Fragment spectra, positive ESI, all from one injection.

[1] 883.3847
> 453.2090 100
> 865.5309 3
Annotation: Tentative composition C48H60NaO14+. RT 601 s.
Assigned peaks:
453.2090 = C21H34NaO9+

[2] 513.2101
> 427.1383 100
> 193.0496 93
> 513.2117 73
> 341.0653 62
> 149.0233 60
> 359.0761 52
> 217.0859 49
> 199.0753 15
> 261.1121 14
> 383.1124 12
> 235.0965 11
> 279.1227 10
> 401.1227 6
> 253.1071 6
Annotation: Tentative composition C28H33O9+. RT 616 s.
Assigned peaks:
149.0233 = C8H5O3+
193.0496 = C10H9O4+
199.0753 = C13H11O2+
217.0859 = C13H13O3+
235.0965 = C13H15O4+
253.1071 = C13H17O5+
261.1121 = C15H17O4+
279.1227 = C15H19O5+
341.0653 = C18H13O7+
359.0761 = C18H15O8+
383.1124 = C21H19O7+
401.1227 = C21H21O8+
427.1383 = C23H23O8+ loss of C5H10O
513.2117 = C28H33O9+ (precursor)

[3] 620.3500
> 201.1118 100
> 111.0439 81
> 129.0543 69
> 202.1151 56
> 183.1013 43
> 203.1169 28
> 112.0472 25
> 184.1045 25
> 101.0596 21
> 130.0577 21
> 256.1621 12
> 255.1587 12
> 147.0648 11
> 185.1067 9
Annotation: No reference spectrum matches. No confident formula. By mass alone: 129.0543 C6H9O3+, 111.0439 C6H7O2+, 101.0596 C5H9O2+. RT 634 s.

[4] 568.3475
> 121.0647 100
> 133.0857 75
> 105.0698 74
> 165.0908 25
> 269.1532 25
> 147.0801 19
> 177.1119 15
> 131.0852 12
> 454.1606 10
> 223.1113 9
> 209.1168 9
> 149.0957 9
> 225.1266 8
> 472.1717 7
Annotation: Ion C30H50NO9+, likely [M+NH4]+ of C30H46O9; structure open. RT 630 s.
Assigned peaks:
105.0698 = C8H9+
121.0647 = C8H9O+
131.0852 = C10H11+
133.0857 = C6H13O3+
147.0801 = C10H11O+
149.0957 = C10H13O+
165.0908 = C10H13O2+
177.1119 = C8H17O4+
209.1168 = C12H17O3+
223.1113 = C16H15O+
225.1266 = C16H17O+
269.1532 = C18H21O2+
Ranked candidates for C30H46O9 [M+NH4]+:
CC(c1ccccc1)c1ccc(OCCOCCOCCOCCOCCOCCOCCOCCO)cc1 (in silico) (0.10)
something else (0.90)

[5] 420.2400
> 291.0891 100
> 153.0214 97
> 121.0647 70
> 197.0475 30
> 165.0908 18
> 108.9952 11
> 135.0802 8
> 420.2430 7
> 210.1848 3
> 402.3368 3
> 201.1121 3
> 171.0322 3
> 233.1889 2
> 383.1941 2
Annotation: Tentatively entsufon, CC(C)(C)CC(C)(C)c1ccc(OCCOCCOCCS(=O)(=O)O)cc1 or a related isomer (C20H34O6S, [M+NH4]+). Likely class: Benzene and substituted derivatives. RT 661 s.
Assigned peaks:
108.9952 = C2H5O3S+
121.0647 = C8H9O+
135.0802 = C9H11O+
153.0214 = C4H9O4S+
165.0908 = C10H13O2+
197.0475 = C6H13O5S+
291.0891 = C12H19O6S+
420.2430 = C20H38NO6S+ (precursor)
Ranked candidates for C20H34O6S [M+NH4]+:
entsufon, CC(C)(C)CC(C)(C)c1ccc(OCCOCCOCCS(=O)(=O)O)cc1 (0.48)
something else (0.52)

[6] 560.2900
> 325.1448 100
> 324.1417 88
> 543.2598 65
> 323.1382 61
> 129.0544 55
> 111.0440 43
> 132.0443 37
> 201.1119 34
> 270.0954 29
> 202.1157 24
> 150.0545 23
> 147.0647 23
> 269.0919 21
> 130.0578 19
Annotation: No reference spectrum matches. No confident formula. By mass alone: 129.0544 C6H9O3+, 111.0440 C6H7O2+. RT 593 s.

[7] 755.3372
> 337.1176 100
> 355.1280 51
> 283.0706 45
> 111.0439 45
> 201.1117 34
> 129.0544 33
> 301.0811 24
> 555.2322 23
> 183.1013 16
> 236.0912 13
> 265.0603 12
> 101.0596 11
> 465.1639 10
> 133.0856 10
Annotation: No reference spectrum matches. Formula candidates: C39H51N2O13+, score 0.16. By mass alone: 133.0856 C6H13O3+, 129.0544 C6H9O3+, 111.0439 C6H7O2+, 101.0596 C5H9O2+. RT 631 s.

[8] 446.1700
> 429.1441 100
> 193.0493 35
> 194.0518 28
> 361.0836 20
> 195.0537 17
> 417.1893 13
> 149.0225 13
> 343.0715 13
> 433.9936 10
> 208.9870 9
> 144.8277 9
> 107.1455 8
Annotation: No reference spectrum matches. Formula candidates: C22H25FN3O6+, score 0.37. Mass differences fit NH3 to 429.1441. RT 668 s.

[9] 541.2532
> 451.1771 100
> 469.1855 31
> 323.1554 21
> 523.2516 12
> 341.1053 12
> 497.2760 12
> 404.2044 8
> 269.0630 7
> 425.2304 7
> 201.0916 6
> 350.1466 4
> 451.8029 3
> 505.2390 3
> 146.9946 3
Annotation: Tentative composition C29H37N2O8+. This ion alone may not settle the call. RT 592 s.
Assigned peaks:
201.0916 = C13H13O2+
404.2044 = C22H30NO6+
425.2304 = C26H33O5+
451.1771 = C29H25NO4+•
469.1855 = C26H29O8+ loss of C3H8N2

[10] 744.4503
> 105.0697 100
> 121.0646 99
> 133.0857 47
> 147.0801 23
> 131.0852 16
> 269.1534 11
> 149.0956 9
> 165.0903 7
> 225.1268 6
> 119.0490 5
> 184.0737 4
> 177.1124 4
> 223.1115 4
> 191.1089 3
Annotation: Ion C38H66NO13+, likely [M+NH4]+ of C38H62O13; structure open. RT 610 s.
Assigned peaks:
105.0697 = C8H9+
119.0490 = C8H7O+
121.0646 = C8H9O+
131.0852 = C10H11+
133.0857 = C6H13O3+
147.0801 = C10H11O+
149.0956 = C10H13O+
165.0903 = C10H13O2+
225.1268 = C16H17O+
269.1534 = C18H21O2+
Ranked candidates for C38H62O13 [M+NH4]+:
OCCOCCOCCOCCOCCOCCOCCOCCOCCOCCOCCOCCOc1ccc(CCc2ccccc2)cc1 (in silico) (0.09)
CC(c1ccccc1)c1ccc(OCCOCCOCCOCCOCCOCCOCCOCCOCCOCCOCCOCCO)cc1 (in silico) (0.04)
OCCOCCOCCOCCOCCOCCOCCOCCOCCOCCOCCOCCOc1ccccc1CCc1ccccc1 (in silico) (0.03)
something else (0.84)

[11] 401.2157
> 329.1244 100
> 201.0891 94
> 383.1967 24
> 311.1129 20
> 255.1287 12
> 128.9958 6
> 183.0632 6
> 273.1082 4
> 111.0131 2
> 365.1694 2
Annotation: The ion is C20H33O8+. This scan alone may not settle the call. RT 636 s.

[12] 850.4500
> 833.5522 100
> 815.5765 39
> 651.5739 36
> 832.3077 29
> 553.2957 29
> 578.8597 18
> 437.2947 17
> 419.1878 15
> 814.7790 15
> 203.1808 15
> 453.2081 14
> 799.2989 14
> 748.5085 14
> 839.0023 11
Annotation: Tentative composition C42H69NNaO15+. This scan alone may not settle the call. Much of the strong signal is not assigned to this ion. RT 647 s.

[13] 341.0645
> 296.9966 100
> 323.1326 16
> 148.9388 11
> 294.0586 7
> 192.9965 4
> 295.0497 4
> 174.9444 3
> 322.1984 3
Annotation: The ion is C18H13O7+. This scan alone may not settle the call. Much of the strong signal is not assigned to this ion. RT 609 s.

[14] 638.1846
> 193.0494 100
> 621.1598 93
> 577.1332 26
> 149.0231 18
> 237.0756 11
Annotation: Ion C32H32NO13+, likely [M+NH4]+ of C32H28O13; structure open. RT 611 s.
Assigned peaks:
149.0231 = C8H5O3+
193.0494 = C10H9O4+
237.0756 = C12H13O5+
577.1332 = C30H25O12+ loss of C2H7NO
621.1598 = C32H29O13+ loss of NH3
Ranked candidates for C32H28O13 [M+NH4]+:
O=C1OCCOCCOC(=O)c2ccc(cc2)C(=O)OCCOC(=O)c2ccc(cc2)C(=O)OCCOC(=O)c2ccc1cc2 (0.49)
something else (0.51)

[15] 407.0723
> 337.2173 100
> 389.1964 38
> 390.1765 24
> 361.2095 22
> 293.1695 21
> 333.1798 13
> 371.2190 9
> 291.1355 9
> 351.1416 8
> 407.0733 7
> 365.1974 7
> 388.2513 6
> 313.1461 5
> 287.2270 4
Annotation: Tentative composition C20H16NaO8+. This ion alone may not settle the call. Much of the strong signal is not assigned to this ion. RT 612 s.

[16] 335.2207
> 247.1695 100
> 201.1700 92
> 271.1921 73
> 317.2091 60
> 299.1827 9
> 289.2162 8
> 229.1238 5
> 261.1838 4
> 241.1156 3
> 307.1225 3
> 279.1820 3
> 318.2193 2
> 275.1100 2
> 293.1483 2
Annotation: The ion is C20H31O4+. RT 619 s.

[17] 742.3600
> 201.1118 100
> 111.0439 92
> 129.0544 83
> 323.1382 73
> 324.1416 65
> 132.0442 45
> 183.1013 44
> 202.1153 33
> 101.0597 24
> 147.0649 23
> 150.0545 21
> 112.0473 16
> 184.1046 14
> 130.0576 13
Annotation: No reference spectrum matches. No confident formula. By mass alone: 129.0544 C6H9O3+, 111.0439 C6H7O2+, 101.0597 C5H9O2+. RT 669 s.

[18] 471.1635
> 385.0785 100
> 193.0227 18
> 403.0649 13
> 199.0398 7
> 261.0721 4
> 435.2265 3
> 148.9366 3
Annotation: Tentative composition C25H27O9+. This ion alone may not settle the call. Much of the strong signal is not assigned to this ion. RT 635 s.

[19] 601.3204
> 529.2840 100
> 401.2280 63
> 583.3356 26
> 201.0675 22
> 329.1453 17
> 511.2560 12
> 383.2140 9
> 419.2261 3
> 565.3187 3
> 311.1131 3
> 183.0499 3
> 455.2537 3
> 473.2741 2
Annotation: The ion is C30H49O12+. This scan alone may not settle the call. RT 633 s.

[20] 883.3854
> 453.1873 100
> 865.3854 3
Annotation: Tentative composition C48H60NaO14+. RT 664 s.
Assigned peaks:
453.1873 = C24H30NaO7+

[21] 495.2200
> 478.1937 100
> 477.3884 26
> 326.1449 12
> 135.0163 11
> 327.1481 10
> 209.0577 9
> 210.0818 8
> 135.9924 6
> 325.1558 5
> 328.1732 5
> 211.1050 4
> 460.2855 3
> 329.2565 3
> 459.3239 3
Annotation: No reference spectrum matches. Formula candidates: C19H36N4O9P+, score 0.35. Mass differences fit NH3 to 478.1937. RT 620 s.

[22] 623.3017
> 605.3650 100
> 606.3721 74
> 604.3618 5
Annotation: The ion is C30H48NaO12+. This ion alone may not settle the call. RT 634 s.

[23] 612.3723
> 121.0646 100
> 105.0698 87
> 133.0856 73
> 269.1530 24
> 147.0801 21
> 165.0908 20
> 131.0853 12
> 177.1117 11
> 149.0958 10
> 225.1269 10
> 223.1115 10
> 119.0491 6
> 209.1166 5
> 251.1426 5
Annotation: Ion C32H54NO10+, likely [M+NH4]+ of C32H50O10; structure open. RT 623 s.
Assigned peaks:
105.0698 = C8H9+
119.0491 = C8H7O+
121.0646 = C8H9O+
131.0853 = C10H11+
133.0856 = C6H13O3+
147.0801 = C10H11O+
149.0958 = C10H13O+
165.0908 = C10H13O2+
177.1117 = C8H17O4+
209.1166 = C12H17O3+
223.1115 = C16H15O+
225.1269 = C16H17O+
251.1426 = C18H19O+
269.1530 = C18H21O2+
Ranked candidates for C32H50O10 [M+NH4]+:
CC(c1ccccc1)c1ccc(OCCOCCOCCOCCOCCOCCOCCOCCOCCO)cc1 (in silico) (0.09)
OCCOCCOCCOCCOCCOCCOCCOCCOCCOc1ccccc1CCc1ccccc1 (in silico) (0.03)
something else (0.88)

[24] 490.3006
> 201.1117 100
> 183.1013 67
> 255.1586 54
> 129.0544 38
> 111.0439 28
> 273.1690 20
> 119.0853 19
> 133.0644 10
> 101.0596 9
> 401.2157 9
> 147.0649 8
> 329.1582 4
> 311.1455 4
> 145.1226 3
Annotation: Ion C24H44NO9+, likely [M+NH4]+ of C24H40O9; structure open. RT 627 s.
Assigned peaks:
101.0596 = C5H9O2+
111.0439 = C6H7O2+
119.0853 = C9H11+
129.0544 = C6H9O3+
133.0644 = C9H9O+
147.0649 = C6H11O4+
183.1013 = C10H15O3+
201.1117 = C10H17O4+
255.1586 = C14H23O4+
273.1690 = C14H25O5+
329.1582 = C16H25O7+
401.2157 = C20H33O8+ loss of C4H11NO

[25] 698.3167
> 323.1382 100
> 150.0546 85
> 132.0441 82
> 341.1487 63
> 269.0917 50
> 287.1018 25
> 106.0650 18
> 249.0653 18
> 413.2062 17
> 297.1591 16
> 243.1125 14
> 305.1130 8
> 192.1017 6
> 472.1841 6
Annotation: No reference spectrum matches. No confident formula. By mass alone: 106.0650 C7H8N+. RT 665 s.

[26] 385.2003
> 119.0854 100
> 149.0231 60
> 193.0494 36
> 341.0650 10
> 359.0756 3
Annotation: Tentative composition C23H29O5+. RT 674 s.
Assigned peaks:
119.0854 = C9H11+
149.0231 = C8H5O3+
193.0494 = C10H9O4+

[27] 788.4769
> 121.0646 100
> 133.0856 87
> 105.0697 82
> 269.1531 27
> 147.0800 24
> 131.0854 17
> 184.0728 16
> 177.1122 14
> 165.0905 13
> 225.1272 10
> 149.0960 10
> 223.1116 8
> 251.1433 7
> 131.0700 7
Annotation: Ion C40H70NO14+, likely [M+NH4]+ of C40H66O14; structure open. RT 607 s.
Assigned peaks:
105.0697 = C8H9+
121.0646 = C8H9O+
131.0700 = C6H11O3+
131.0854 = C10H11+
133.0856 = C6H13O3+
147.0800 = C10H11O+
149.0960 = C10H13O+
165.0905 = C10H13O2+
177.1122 = C8H17O4+
184.0728 = C9H12O4+•
223.1116 = C16H15O+
225.1272 = C16H17O+
251.1433 = C18H19O+
269.1531 = C18H21O2+

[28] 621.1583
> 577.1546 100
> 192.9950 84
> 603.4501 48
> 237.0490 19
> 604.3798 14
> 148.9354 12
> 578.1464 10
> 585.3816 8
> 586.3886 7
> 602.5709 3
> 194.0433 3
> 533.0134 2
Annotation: Tentative composition C32H29O13+. This ion alone may not settle the call. Much of the strong signal is not assigned to this ion. RT 615 s.

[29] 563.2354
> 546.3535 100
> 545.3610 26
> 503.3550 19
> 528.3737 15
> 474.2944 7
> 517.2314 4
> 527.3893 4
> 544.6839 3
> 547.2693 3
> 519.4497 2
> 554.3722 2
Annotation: Tentative composition C29H36N2NaO8+. This ion alone may not settle the call. RT 598 s.

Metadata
Organism: Homo sapiens
Mass spectrometer: LTQ Orbitrap Velos
Study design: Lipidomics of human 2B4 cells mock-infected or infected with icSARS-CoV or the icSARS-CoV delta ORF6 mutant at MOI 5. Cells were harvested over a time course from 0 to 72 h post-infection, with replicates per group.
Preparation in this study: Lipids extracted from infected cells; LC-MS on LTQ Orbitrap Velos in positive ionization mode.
Run details: dose: MOI 5; method: lipidomics, positive ionization, LTQ Orbitrap Velos; strain: 2B4; treatment: icSARS-CoV infection; time: 48 h post-infection; material: cells
Project: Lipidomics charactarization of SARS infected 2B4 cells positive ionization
